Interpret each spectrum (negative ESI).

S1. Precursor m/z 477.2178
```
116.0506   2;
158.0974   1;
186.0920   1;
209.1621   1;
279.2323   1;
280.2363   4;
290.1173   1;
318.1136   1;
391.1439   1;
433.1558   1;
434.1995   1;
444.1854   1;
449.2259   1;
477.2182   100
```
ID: By mass alone: 158.0974 C11H12N-, 116.0506 C8H6N-.

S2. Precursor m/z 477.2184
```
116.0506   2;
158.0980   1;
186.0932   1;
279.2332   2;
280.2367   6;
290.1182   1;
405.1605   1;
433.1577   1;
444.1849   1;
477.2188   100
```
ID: By mass alone: 158.0980 C11H12N-, 116.0506 C8H6N-.

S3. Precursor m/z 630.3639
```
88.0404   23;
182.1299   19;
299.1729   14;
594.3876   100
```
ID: Likely formula C30H53N5O7 ([M+Cl]-, ion C30H53ClN5O7-). Likely class: Peptidomimetics.
Annotated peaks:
- 88.0404 = C3H6NO2-
- 182.1299 = C9H16N3O-
- 299.1729 = C13H23N4O4-
- 594.3876 = C30H52N5O7-
Chance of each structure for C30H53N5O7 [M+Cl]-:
- emericellamide C, CCCCCCCC1OC(=O)C(C)NC(=O)C(C)NC(=O)C(CC(C)C)NC(=O)C(C(C)C)NC(=O)CNC(=O)C1C: 10%
- emericellamide D, CCCCCCC(C)C1CC(=O)NCC(=O)NC(C(C)C)C(=O)NC(CC(C)C)C(=O)NC(C)C(=O)NC(C)C(=O)O1: 6%
- other: 84%

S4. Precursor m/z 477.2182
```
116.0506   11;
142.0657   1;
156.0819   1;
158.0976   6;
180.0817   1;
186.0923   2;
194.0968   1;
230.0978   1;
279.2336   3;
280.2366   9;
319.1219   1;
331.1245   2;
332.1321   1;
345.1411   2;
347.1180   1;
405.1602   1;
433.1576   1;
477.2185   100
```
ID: By mass alone: 158.0976 C11H12N-, 156.0819 C11H10N-, 116.0506 C8H6N-.

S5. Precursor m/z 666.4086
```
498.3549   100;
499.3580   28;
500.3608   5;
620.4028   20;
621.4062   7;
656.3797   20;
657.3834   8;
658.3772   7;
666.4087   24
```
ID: Composition C33H56N5O9-; not identified further. A better scan would help confirm this.
Annotated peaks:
- 498.3549 = C26H48N3O6-
- 620.4028 = C32H54N5O7-
- 666.4087 = C33H56N5O9- (precursor)

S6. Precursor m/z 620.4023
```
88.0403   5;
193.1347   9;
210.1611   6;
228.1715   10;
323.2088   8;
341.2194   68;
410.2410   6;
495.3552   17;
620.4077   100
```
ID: By mass alone: 88.0403 C3H6NO2-.

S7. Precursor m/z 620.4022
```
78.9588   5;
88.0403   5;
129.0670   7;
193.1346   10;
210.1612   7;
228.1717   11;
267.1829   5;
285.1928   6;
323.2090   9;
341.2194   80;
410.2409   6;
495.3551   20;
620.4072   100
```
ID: Ranked ion formulas (unconfirmed): C32H54N5O7-, score 0.66. The first would be C32H55N5O7 as [M-H]-. Under C32H54N5O7-: assigned ions: 495.3551 C26H47N4O5-, 410.2409 C19H32N5O5-, 341.2194 C16H29N4O4-, 323.2090 C16H27N4O3-, 285.1928 C13H25N4O3-, 267.1829 C13H23N4O2-, 228.1717 C11H22N3O2-, 210.1612 C11H20N3O-, 193.1346 C11H17N2O-, 129.0670 C5H9N2O2-, 88.0403 C3H6NO2-.

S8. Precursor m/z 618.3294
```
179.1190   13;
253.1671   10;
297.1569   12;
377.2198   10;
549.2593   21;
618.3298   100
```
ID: Best ion formula, uncertain: C34H44N5O6-. A better scan would help confirm this.
Annotated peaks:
- 179.1190 = C10H15N2O-
- 253.1671 = C12H21N4O2-
- 297.1569 = C13H21N4O4-
- 377.2198 = C19H29N4O4-
- 549.2593 = C29H35N5O6-•
- 618.3298 = C34H44N5O6- (precursor)
